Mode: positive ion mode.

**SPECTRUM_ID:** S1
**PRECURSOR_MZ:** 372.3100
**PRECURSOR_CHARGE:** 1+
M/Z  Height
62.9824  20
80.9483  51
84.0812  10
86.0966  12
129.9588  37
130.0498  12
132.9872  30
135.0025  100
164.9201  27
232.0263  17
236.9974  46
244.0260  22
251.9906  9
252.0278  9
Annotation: Best ion formula, uncertain: C21H42NO4+. A better scan would help confirm this. Some main peaks are unassigned, so the spectrum may be mixed. Elutes at 0.4 min.

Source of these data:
Mass spectrometer: Q Exactive
Preparation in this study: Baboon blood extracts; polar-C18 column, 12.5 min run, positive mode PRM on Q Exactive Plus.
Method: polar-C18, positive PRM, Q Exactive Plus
Run type: pooled QC
Title: Massive UTEP BB Pos PRM 04192019
MassIVE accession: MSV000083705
